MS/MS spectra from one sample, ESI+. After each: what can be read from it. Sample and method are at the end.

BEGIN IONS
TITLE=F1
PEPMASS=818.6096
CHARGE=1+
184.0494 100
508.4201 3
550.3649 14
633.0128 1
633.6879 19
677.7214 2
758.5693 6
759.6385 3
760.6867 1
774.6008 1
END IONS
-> Best ion formula, uncertain: C48H85NO7P+. A better scan would help confirm this. tR 1272 s.

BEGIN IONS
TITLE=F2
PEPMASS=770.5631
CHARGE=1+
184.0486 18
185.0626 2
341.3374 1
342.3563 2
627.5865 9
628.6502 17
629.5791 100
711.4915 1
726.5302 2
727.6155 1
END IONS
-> Best ion formula, uncertain: C43H79NO8P+. What was isolated is the M+2 isotope of that ion. tR 1273 s.

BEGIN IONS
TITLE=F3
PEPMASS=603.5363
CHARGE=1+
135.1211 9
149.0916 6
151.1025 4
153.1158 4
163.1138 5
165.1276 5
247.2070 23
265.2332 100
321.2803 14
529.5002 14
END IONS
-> Composition C39H71O4+; not identified further. A better scan would help confirm this. Some main peaks are unassigned, so the spectrum may be mixed. tR 1274 s.

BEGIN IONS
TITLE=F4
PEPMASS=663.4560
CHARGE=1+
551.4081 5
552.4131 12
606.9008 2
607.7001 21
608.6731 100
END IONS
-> Composition C42H64O4P+; not identified further. A better scan would help confirm this. Some main peaks are unassigned, so the spectrum may be mixed. tR 1278 s.

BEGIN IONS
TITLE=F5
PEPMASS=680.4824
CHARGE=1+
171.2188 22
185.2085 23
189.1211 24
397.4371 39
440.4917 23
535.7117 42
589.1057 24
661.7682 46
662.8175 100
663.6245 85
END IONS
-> Composition C42H67NO4P+; not identified further. This ion alone may not settle the call. Some main peaks are unassigned, so the spectrum may be mixed. tR 1280 s.

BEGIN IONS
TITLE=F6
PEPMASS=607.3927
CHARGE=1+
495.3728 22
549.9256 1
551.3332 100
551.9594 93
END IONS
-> Best ion formula, uncertain: C38H56O4P+. A better scan would help confirm this. tR 1283 s.

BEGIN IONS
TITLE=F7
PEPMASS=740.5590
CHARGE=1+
95.0860 6 C7H11+
109.1018 5 C8H13+
146.9826 100 C2H5NaO4P+
164.0092 5 C2H8NNaO4P+
279.2698 33 C19H35O+
535.5113 26 C35H67O3+
557.4935 13 C35H66NaO3+
599.5037 5
681.4867 85 C37H71NaO7P+ (loss of C3H9N)
740.5602 14 C40H80NNaO7P+ (precursor)
END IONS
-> Likely formula C40H80NO7P ([M+Na]+, ion C40H80NNaO7P+). Likely class: Glycerophospholipids. tR 1284 s.

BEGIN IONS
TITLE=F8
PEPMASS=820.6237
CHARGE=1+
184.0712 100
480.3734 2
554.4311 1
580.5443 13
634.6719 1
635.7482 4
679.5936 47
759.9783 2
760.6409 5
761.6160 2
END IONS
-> Best ion formula, uncertain: C48H87NO7P+. tR 1285 s.

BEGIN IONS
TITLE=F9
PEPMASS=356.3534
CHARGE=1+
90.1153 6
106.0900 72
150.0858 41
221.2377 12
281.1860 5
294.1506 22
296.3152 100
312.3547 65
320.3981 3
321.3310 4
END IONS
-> Best ion formula, uncertain: C22H46NO2+. Some main peaks are unassigned, so the spectrum may be mixed. tR 1286 s.

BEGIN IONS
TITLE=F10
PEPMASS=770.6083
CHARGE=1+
184.0142 100
504.3786 8
506.3661 2
629.5505 91
709.6209 2
710.5538 10 C41H77NO6P+ (loss of C3H8O)
711.4756 3
END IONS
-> A weak lead: PC O-36:3, C44H85NO7P, [M]+. tR 1293 s.

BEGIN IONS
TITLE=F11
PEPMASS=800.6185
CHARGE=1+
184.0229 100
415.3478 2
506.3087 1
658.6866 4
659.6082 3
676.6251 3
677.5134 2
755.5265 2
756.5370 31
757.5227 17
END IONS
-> Best ion formula, uncertain: C45H87NO8P+. A better scan would help confirm this. tR 1298 s.

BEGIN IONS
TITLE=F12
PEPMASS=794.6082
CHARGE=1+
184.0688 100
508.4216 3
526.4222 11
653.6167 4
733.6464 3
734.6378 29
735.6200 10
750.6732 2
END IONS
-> Best ion formula, uncertain: C46H85NO7P+. tR 1299 s.

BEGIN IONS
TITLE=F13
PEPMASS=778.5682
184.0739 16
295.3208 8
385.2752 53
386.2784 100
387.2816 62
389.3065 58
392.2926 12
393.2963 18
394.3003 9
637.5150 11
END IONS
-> Best ion formula, uncertain: C45H79NO7P+. What was isolated is the M+2 isotope of that ion. tR 1299 s.

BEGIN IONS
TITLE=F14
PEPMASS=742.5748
146.9826 21 C2H5NaO4P+
537.5269 36 C35H69O3+
559.5088 10 C35H68NaO3+
683.5022 100 C37H73NaO7P+ (loss of C3H9N)
683.7090 1
742.5760 32 C40H82NNaO7P+ (precursor)
END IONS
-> Likely formula C40H82NO7P ([M+Na]+, ion C40H82NNaO7P+). Likely class: Glycerophospholipids. tR 1301 s.

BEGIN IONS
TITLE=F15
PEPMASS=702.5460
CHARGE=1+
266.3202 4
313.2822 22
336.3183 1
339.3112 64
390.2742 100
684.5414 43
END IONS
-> Best ion formula, uncertain: C39H77NO7P+. A better scan would help confirm this. tR 1310 s.

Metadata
Species: Homo sapiens
Mass spectrometer: LTQ Orbitrap Velos
Sample metadata: treatment: viral protein NSP13 plasmid; strain: HEK293T; time: 48 h; material: cells
Dataset: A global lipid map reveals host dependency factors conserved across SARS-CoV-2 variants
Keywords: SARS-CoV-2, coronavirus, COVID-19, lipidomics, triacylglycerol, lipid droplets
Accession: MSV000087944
